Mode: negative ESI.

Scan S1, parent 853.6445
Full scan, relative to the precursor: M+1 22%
78.9594 Th, 14 <O3P->
91.9752 Th, 58
168.0444 Th, 46 <C4H11NO4P->
226.2126 Th, 4
283.2633 Th, 5
303.2336 Th, 9 <C20H31O2->
400.0970 Th, 4
508.4333 Th, 5
508.5025 Th, 6
526.9524 Th, 5
535.9886 Th, 5
576.1059 Th, 5
701.6982 Th, 5 <C46H89N2O2- (loss of C2HO6P)>
793.6231 Th, 100 <C46H86N2O6P- (loss of C2H4O2)>
793.7622 Th, 8
810.8999 Th, 4
ID: Probably SM 42:4;O2, C47H89N2O6P, as [M+HCOO]-. Eluted at 11.1 min. CE 27.5.

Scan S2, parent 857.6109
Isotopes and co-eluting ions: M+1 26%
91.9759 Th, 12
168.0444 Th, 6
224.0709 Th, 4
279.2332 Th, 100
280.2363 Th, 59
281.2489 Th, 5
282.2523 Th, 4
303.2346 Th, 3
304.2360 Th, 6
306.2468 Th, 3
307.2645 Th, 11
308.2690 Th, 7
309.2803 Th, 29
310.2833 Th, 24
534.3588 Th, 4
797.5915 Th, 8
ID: Probably PC 38:3, C46H86NO8P, as [M+HCOO]-. What was isolated is the M+1 isotope of that ion. Eluted at 11.2 min. CE 27.5.

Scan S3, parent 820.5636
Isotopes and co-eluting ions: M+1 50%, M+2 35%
91.9712 Th, 4
91.9775 Th, 15
168.0453 Th, 4 <C11H6NO->
279.2334 Th, 100 <C18H31O2->
283.2645 Th, 32 <C18H35O2->
343.0334 Th, 3
508.3435 Th, 5
530.2820 Th, 4
770.5787 Th, 6
ID: A weak lead: PC 36:2, C44H84NO8P, [M+Cl]-. Eluted at 11.2 min. CE 27.5.

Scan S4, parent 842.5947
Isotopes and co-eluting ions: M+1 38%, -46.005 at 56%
91.9744 Th, 72
187.0168 Th, 16 <C7H8O4P->
269.2487 Th, 43 <C17H33O2->
291.2332 Th, 48 <C19H31O2->
300.8050 Th, 17
300.8393 Th, 17
305.2493 Th, 100 <C20H33O2->
305.2806 Th, 14
636.7493 Th, 16
ID: Best ion formula, uncertain: C46H85NO10P-. Likely class: Glycerophospholipids. Eluted at 11.3 min. CE 27.5.

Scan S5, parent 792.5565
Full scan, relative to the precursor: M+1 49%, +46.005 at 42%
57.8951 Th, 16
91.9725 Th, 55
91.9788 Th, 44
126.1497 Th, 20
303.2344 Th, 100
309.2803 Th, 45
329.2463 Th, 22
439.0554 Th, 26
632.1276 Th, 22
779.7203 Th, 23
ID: Composition C45H79NO8P-; not identified further. A better scan would help confirm this. Much of the strong signal is not assigned to this ion. Eluted at 11.4 min. CE 27.5.

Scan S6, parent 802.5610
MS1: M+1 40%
65.0690 Th, 7
77.0374 Th, 6
84.8896 Th, 9
91.9732 Th, 29
255.2339 Th, 20 <C16H31O2->
273.0010 Th, 7 <C6H10O10P->
279.2330 Th, 100 <C18H31O2->
702.2629 Th, 9
ID: A weak lead: PC 34:2, C42H80NO8P, [M+HCOO]-. Eluted at 11.4 min. CE 27.5.

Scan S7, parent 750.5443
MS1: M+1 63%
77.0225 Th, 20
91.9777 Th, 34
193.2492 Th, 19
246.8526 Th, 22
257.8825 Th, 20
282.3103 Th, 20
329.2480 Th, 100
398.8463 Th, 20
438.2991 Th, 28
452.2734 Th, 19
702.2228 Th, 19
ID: Best ion formula, uncertain: C43H77NO7P-. Eluted at 11.4 min. CE 27.5.

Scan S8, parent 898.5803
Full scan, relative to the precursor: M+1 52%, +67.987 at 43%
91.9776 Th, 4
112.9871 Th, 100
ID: Best ion formula, uncertain: C48H85NO12P-. Another ion of the same compound would help confirm this. Eluted at 11.5 min. CE 27.5.

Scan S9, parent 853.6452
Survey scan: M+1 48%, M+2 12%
78.9595 Th, 12 <O3P->
91.9767 Th, 23
96.0087 Th, 4 <C4H2NO2->
121.9350 Th, 4
168.0440 Th, 51 <C4H11NO4P->
793.6248 Th, 100 <C46H86N2O6P- (loss of C2H4O2)>
ID: Probably SM 42:4;O2, C47H89N2O6P, as [M+HCOO]-. Eluted at 11.5 min. CE 27.5.

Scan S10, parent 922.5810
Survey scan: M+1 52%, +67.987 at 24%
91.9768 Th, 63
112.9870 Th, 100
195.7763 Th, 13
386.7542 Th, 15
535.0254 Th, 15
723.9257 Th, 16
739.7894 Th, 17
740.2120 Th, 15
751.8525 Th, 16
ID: Best ion formula, uncertain: C48H86NNaO12P-. Another ion of the same compound would help confirm this. Much of the strong signal is not assigned to this ion. Eluted at 11.5 min. CE 27.5.

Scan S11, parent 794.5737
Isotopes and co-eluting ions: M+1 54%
91.9765 Th, 36
137.0118 Th, 19
149.9288 Th, 20
260.1855 Th, 18
260.9226 Th, 20
283.2649 Th, 84 <C18H35O2->
303.2325 Th, 100 <C20H31O2->
391.1762 Th, 21
402.9276 Th, 17
557.4519 Th, 21
ID: Likely formula C45H82NO8P ([M-H]-, ion C45H81NO8P-). Likely class: Glycerophospholipids. A better scan would help confirm this. Eluted at 11.5 min. CE 27.5.
Structure candidates for C45H82NO8P [M-H]-, most likely first: PE-NMe2(18:0/20:4(5Z,8Z,11Z,14Z)), CCCCCC=CCC=CCC=CCC=CCCCC(=O)OC(COC(=O)CCCCCCCCCCCCCCCCC)COP(=O)(O)OCCN(C)C (0.30); PE-NMe2(20:4(8Z,11Z,14Z,17Z)/18:0), CCC=CCC=CCC=CCC=CCCCCCCC(=O)OCC(COP(=O)(O)OCCN(C)C)OC(=O)CCCCCCCCCCCCCCCCC (0.09); not listed (0.61)

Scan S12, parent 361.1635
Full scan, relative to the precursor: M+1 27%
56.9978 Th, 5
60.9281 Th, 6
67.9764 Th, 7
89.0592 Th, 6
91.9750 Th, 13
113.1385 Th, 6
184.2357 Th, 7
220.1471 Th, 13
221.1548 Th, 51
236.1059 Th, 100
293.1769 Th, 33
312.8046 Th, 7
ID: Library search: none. Candidate ion formulas, none certain: C20H25O6-, score 0.51. Top candidate: [M-H]- of C20H26O6. Assuming C20H25O6-: main product ions: 221.1548 C14H21O2-, 56.9978 C2HO2-. Eluted at 11.5 min. CE 27.5.

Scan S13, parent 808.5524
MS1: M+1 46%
91.9731 Th, 6
259.2440 Th, 9 <C19H31->
303.2330 Th, 100 <C20H31O2->
403.2651 Th, 4
522.3227 Th, 10 <C25H49NO8P->
808.5535 Th, 4 <C45H79NO9P- precursor>
ID: Likely formula C45H80NO9P ([M-H]-, ion C45H79NO9P-). Eluted at 11.6 min. CE 27.5.
Structure candidates for C45H80NO9P [M-H]-, most likely first: CCCCCC=CCC=CCC=CCC=CCCCC(=O)OC(COC(C)=O)COP(=O)(O)OCCNC(=O)CCCCCCCCCCCCCCCCC (0.19); CCCCCC=CCC=CCC=CCC=CCCCC(=O)OCC(COP(=O)(O)OCCNC(=O)CCCCCCCCCCCCCCCCC)OC(C)=O (0.12); CCCCCC=CCC=CCC=CCC=CCCCC(=O)OCC(COP(=O)(O)OCCNC(=O)CCCCCCC)OC(=O)CCCCCCCCCCC (0.03); CCCCCC=CCC=CCC=CCC=CCCCC(=O)OCC(COP(=O)(O)OCCNC(=O)CCCCC)OC(=O)CCCCCCCCCCCCC (0.03); not listed (0.63)

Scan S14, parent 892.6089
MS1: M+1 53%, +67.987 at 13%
91.9760 Th, 91
140.8167 Th, 15
237.0586 Th, 16
266.9969 Th, 16
283.2422 Th, 38 <C21H31->
297.2798 Th, 100 <C19H37O2->
327.2338 Th, 89
448.3938 Th, 15
484.9076 Th, 15
664.1422 Th, 17
830.7679 Th, 20
ID: Best ion formula, uncertain: C50H87NO10P-. Eluted at 11.6 min. CE 27.5.

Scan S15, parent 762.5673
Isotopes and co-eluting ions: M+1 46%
91.9719 Th, 9
91.9776 Th, 16
102.1305 Th, 5
163.0751 Th, 5
255.2332 Th, 100 <C16H31O2->
305.0976 Th, 7
754.2561 Th, 7
ID: Likely formula C40H80NO7P ([M+HCOO]-, ion C41H81NO9P-). A better scan would help confirm this. Eluted at 11.7 min. CE 27.5.

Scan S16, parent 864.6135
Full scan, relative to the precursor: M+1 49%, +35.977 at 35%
91.9747 Th, 22
229.1952 Th, 16
248.2511 Th, 12
270.7357 Th, 12
283.2447 Th, 49 <C21H31->
315.0045 Th, 13
327.2336 Th, 100
385.0249 Th, 14
494.3658 Th, 16
ID: A weak lead: PC O-40:6, C48H86NO7P, [M+HCOO]-. Eluted at 11.7 min. CE 27.5.

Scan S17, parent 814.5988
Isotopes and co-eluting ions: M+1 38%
75.0860 Th, 9
91.9770 Th, 35
144.1189 Th, 12
181.8108 Th, 9
281.2488 Th, 12 <C18H33O2->
305.2495 Th, 100 <C20H33O2->
448.4934 Th, 10 <C31H62N->
466.3320 Th, 18 <C23H49NO6P->
537.8488 Th, 12
567.5936 Th, 11 <C41H75->
580.5132 Th, 11 <C32H71NO5P->
669.9672 Th, 10
755.8035 Th, 14
755.9340 Th, 13
ID: Likely formula C44H84NO7P ([M+HCOO]-, ion C45H85NO9P-). Eluted at 11.7 min. CE 27.5.

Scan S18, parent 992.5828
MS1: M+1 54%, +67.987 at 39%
91.9751 Th, 42
112.9871 Th, 100 <C2H2NaO4->
180.9750 Th, 5
527.7079 Th, 5
723.2528 Th, 5
858.3119 Th, 6
ID: Best ion formula, uncertain: C51H88NNaO14P-. Another ion of the same compound would help confirm this. Eluted at 11.8 min. CE 27.5.

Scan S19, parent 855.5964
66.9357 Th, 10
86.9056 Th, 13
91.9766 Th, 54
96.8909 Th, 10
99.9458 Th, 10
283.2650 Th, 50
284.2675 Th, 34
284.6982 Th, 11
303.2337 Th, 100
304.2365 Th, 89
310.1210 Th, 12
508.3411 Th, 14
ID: Probably PC 38:4, C46H84NO8P, as [M+HCOO]-. What was isolated is the M+1 isotope of that ion. Eluted at 11.8 min. CE 27.5.

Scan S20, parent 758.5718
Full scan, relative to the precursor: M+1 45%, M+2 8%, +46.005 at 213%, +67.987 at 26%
91.9720 Th, 35
91.9784 Th, 41
105.1199 Th, 10
205.1316 Th, 8
253.2194 Th, 10 <C16H29O2->
267.2327 Th, 40 <C17H31O2->
269.2508 Th, 40 <C17H33O2->
281.2487 Th, 100 <C18H33O2->
318.3381 Th, 8
324.3474 Th, 9
661.8372 Th, 9
ID: Likely formula C42H82NO8P ([M-H]-, ion C42H81NO8P-). Eluted at 11.8 min. CE 27.5.

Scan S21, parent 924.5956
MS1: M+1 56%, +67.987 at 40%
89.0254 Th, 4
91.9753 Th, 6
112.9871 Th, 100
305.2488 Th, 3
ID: Best ion formula, uncertain: C50H87NO12P-. A better scan would help confirm this. Eluted at 11.9 min. CE 27.5.

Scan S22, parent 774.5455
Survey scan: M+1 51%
59.0137 Th, 6 <C2H3O2->
78.9595 Th, 4 <O3P->
91.9766 Th, 6
140.0132 Th, 11 <C2H7NO4P->
196.0384 Th, 9 <C5H11NO5P->
229.1960 Th, 10 <C17H25->
249.1882 Th, 3
267.2695 Th, 4
283.2434 Th, 69 <C21H31->
327.2333 Th, 100
446.3038 Th, 19 <C23H45NO5P->
464.3145 Th, 56 <C23H47NO6P->
ID: A weak lead: PE O-40:7, C45H78NO7P, [M-H]-. Eluted at 11.9 min. CE 27.5.

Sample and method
Acquired on: Thermo Q Exactive Orbitrap
Study design: Mice on different diets (control, high-fat diet, linoleic acid-enriched diet) were treated with dimethyl fumarate or vehicle in an EAE model of multiple sclerosis. Plasma lipidomics tests how diet changes the response to dimethyl fumarate.
Run type: pooled QC
This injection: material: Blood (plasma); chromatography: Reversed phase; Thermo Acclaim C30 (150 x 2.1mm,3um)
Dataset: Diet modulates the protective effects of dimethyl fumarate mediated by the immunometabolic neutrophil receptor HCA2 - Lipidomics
